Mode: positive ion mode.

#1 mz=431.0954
104.1078 4
184.0726 12
255.0000 5
255.0635 100 C15H11O4+
256.0715 17
271.0569 10 C15H11O5+
428.2025 5
Assignment: Likely formula C21H18O10 ([M+H]+, ion C21H19O10+). Likely class: Isoflavonoids. tR 2.9 min.
Chance of each structure for C21H18O10 [M+H]+: daidzein-7-o-glucuronide, O=C(O)C1OC(Oc2ccc3c(=O)c(-c4ccc(O)cc4)coc3c2)C(O)C(O)C1O (49%); Daidzein 4'-O-glucuronide, O=C(O)C1OC(Oc2ccc(-c3coc4cc(O)ccc4c3=O)cc2)C(O)C(O)C1O (6%); not listed (45%)

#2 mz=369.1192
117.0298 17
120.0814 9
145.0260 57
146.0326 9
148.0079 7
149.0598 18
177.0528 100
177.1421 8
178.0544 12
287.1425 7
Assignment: Fragments with one fitting formula: 120.0814 C8H10N+. tR 2.9 min.

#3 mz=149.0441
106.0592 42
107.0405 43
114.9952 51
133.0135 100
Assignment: Ion formula probably C5H9O5+. Much of the strong signal is not assigned to this ion. tR 3.1 min.

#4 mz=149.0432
133.0116 100 C4H5O5+ (loss of CH4)
134.0169 39
Assignment: Ion formula probably C5H9O5+. This scan alone may not settle the call. tR 3.1 min.

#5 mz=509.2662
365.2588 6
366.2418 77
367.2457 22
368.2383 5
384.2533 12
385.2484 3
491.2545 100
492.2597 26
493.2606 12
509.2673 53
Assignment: Losses from the precursor: H2O to 491.2545. Ranked ion formulas (unconfirmed): C26H41N2O6S+, score 0.39; C29H37N2O6+, score 0.24. tR 3.2 min.

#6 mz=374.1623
126.0228 100 C2H8NO3S+
165.0910 51 C10H13O2+
171.0822 31 C9H15OS+
171.1159 50 C13H15+
185.1332 39 C14H17+
189.1214 23
203.1425 35 C14H19O+
213.1279 46 C15H17O+
221.1513 21 C14H21O2+
231.1370 48 C15H19O2+
Assignment: Likely formula C17H27NO6S ([M+H]+, ion C17H28NO6S+). tR 3.2 min.

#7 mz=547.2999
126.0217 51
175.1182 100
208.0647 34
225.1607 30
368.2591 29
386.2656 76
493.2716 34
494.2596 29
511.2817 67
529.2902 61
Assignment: Losses from the precursor: H2O to 529.2902. Ranked ion formulas (unconfirmed): C29H43N2O8+, score 0.67; C26H47N2O8S+, score 0.11. If right, neutral C29H42N2O8, [M+H]+. Assuming C29H43N2O8+: fragments: 529.2902 C29H41N2O7+, 511.2817 C29H39N2O6+, 493.2716 C29H37N2O5+, 386.2656 C24H36NO3+, 368.2591 C24H34NO2+, 225.1607 C12H21N2O2+. tR 3.2 min.

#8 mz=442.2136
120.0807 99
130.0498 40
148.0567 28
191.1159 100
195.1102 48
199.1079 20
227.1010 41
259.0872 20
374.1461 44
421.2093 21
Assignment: Fragments with one fitting formula: 130.0498 C5H8NO3+, 120.0807 C8H10N+. tR 3.3 min.

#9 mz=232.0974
103.0551 34 C8H7+
130.0655 25 C9H8N+
144.0446 9 C9H6NO+ (loss of C4H8O2)
158.0596 85 C10H8NO+ (loss of C3H6O2)
159.0530 10
159.0667 12
186.0900 86 C12H12NO+ (loss of CH2O2)
187.0992 13
204.0975 100
205.1015 11
Assignment: Likely formula C13H13NO3 ([M+H]+, ion C13H14NO3+). tR 3.3 min.

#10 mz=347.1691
95.0078 11
95.0847 12 C7H11+
107.0855 100 C8H11+
135.1176 98 C10H15+
136.1245 15
141.0193 37
147.0411 11
153.1246 46
199.1788 17
239.1788 11
Assignment: Ion formula probably C16H27O8+. tR 3.4 min.

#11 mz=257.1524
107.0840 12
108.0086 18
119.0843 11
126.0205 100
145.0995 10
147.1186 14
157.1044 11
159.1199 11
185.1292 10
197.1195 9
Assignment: Unassigned. tR 3.4 min.

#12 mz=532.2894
126.0206 100 C2H8NO3S+
148.0027 79
197.1291 41
208.0632 75 C7H14NO4S+
317.2215 42
335.2339 66 C24H31O+
353.2265 42 C24H33S+
353.2497 38
448.2404 38
460.2564 78
Assignment: Ion formula probably C26H46NO8S+. Likely class: Steroids and steroid derivatives. tR 3.4 min.
Chance of each structure for C26H45NO8S [M+H]+: CC(CCC(=O)NCCS(=O)(=O)O)C1CCC2C3C(O)CC4C(O)C(O)CCC4(C)C3CC(O)C12C (7%); CC(CCC(=O)NCCS(=O)(=O)O)C1CCC2(O)C3C(O)CC4CC(O)CC(O)C4(C)C3CCC12C (6%); not listed (87%)

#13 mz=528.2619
126.0212 100 C2H8NO3S+
208.0638 53 C7H14NO4S+
273.1855 40
321.2213 40
323.2306 39
349.2156 83
351.2294 64 C24H31O2+
367.2272 98
476.2422 39
492.2409 49 C26H38NO6S+ (loss of 2 H2O)
Assignment: Ion formula probably C26H42NO8S+. tR 3.5 min.

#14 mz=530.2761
126.0207 100 C2H8NO3S+
208.0631 56 C7H14NO4S+
213.1275 31 C15H17O+
323.2383 49
333.2193 43 C24H29O+
335.2343 47 C24H31O+
351.2320 45
448.2548 37
460.2502 49
476.2485 28 C26H38NO5S+ (loss of 3 H2O)
Assignment: Ion formula probably C26H44NO8S+. tR 3.6 min.

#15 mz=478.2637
126.0202 99 C2H8NO3S+
159.1160 57 C12H15+
161.1333 52
199.1467 42 C15H19+
208.0632 77 C7H14NO4S+
211.1471 31 C16H19+
213.1606 36
241.1962 33 C15H29S+
337.2508 64 C24H33O+
462.2657 100
Assignment: The ion is C26H40NO5S+. tR 3.7 min.

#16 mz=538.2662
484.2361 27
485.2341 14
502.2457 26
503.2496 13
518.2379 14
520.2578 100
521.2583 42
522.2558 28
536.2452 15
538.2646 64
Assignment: Losses from the precursor: H2O to 520.2578, 2 H2O to 502.2457, 3 H2O to 484.2361. tR 3.9 min.

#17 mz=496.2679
126.0199 100
159.1145 33
175.1140 30 C9H19OS+
208.0628 84 C7H14NO4S+
211.1480 41 C16H19+
213.1650 31 C13H25S+
335.2363 58
337.2523 32
353.2452 30 C24H33O2+
371.2547 31 C24H35O3+
Assignment: Ion formula probably C26H42NO6S+. This scan alone may not settle the call. tR 3.9 min.

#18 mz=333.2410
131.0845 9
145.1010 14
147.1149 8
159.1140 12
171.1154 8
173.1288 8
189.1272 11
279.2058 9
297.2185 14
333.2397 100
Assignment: The ion is C21H33O3+. tR 3.9 min.

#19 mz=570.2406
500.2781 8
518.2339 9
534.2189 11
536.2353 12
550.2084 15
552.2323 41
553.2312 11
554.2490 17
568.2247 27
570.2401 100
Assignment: Losses from the precursor: H2O to 552.2323, 2 H2O to 534.2189. Ranked ion formulas (unconfirmed): C29H36N3O9+, score 0.11. tR 3.9 min.

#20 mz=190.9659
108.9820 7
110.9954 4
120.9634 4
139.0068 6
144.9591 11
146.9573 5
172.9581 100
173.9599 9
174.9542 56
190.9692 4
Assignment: The ion is C7H5Cl2O2+. This scan alone may not settle the call. tR 4.2 min.

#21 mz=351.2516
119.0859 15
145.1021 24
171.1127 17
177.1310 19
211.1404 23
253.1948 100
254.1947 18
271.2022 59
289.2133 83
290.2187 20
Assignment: The ion is C21H35O4+. tR 4.5 min.

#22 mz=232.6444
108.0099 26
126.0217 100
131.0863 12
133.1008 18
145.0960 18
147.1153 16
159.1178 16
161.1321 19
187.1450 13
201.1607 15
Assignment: Unassigned. tR 4.6 min.

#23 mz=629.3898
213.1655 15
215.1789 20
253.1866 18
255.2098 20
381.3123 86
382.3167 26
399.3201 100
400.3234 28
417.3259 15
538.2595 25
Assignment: Ion formula probably C33H57O11+. This scan alone may not settle the call. tR 4.7 min.

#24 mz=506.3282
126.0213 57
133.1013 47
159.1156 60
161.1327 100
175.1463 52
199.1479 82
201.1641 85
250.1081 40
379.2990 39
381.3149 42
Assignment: Fragments with one fitting formula: 161.1327 C12H17+, 133.1013 C10H13+. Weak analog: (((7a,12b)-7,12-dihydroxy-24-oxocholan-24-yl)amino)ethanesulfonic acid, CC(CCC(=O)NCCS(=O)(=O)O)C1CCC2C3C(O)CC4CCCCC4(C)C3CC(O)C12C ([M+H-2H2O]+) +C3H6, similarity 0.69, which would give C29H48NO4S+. tR 4.7 min.

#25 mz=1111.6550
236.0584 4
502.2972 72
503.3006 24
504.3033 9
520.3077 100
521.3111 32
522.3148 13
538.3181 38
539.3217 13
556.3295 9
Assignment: Ion formula probably C58H99N2O14S2+. Much of the strong signal is not assigned to this ion. tR 4.8 min.

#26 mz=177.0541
111.0407 3
121.0297 41
122.0368 4
149.0226 100 C8H5O3+ (loss of C2H4)
150.0250 11
Assignment: The ion is C10H9O3+. This scan alone may not settle the call. tR 4.9 min.
Chance of each structure for C10H10O4 [M+H-H2O]+: Monoethyl phthalate, CCOC(=O)c1ccccc1C(=O)O (32%); not listed (68%)

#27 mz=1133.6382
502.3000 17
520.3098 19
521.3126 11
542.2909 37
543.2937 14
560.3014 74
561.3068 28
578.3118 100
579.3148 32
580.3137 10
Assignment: The ion is C58H98N2NaO14S2+. Another ion of the same compound would help confirm this. Much of the strong signal is not assigned to this ion. tR 4.9 min.

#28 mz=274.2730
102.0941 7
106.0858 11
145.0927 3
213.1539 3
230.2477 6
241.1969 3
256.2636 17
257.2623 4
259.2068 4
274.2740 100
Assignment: The ion is C16H36NO2+. tR 4.9 min.

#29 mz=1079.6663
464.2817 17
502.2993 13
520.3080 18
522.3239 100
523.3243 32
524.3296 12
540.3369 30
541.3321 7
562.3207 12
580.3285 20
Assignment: Ion formula probably C58H99N2O12S2+. Another ion of the same compound would help confirm this. Much of the strong signal is not assigned to this ion. tR 5.0 min.

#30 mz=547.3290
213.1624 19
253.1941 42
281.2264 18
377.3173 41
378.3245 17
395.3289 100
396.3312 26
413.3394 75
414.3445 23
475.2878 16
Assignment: Likely formula C28H50O8S ([M+H]+, ion C28H51O8S+). Much of the strong signal is not assigned to this ion. tR 5.0 min.

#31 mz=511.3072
126.0206 60
159.1183 48 C9H19S+
201.1641 98 C15H21+
208.0628 41
215.1784 72 C16H23+
253.1935 58 C19H25+
339.2674 44 C24H35O+
395.3290 100
413.3417 51 C28H45O2+ (loss of H2O4S)
464.2823 42
Assignment: Ion formula probably C28H47O6S+. tR 5.0 min.

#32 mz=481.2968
126.0216 61
145.1006 38 C11H13+
147.1161 46 C11H15+
161.1322 42 C12H17+
201.1632 43 C15H21+
213.1640 35 C16H21+
215.1784 45 C16H23+
255.2088 35 C19H27+
365.3188 100
383.3283 60 C27H43O+ (loss of H2O4S)
Assignment: Likely formula C27H48O7S ([M+H-2H2O]+, ion C27H45O5S+). Likely class: Steroids and steroid derivatives. tR 5.0 min.

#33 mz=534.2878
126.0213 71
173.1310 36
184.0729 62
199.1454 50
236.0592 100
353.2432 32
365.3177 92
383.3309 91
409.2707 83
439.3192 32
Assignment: Unassigned. tR 5.0 min.

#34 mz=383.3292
145.1004 54 C11H13+
147.1154 48 C11H15+
159.1187 42
161.1320 50 C12H17+
173.1311 44 C13H17+
199.1483 45 C15H19+
201.1636 51 C15H21+
213.1650 54
215.1805 48
365.3183 100 C27H41+ (loss of H2O)
Assignment: Likely formula C27H46O3 ([M+H-2H2O]+, ion C27H43O+). tR 5.2 min.

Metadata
Source given for the study: animalia
Instrument: maXis
Preparation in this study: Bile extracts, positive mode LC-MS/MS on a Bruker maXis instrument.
Material: bile
Method: positive mode LC-MS/MS, maXis
Dataset: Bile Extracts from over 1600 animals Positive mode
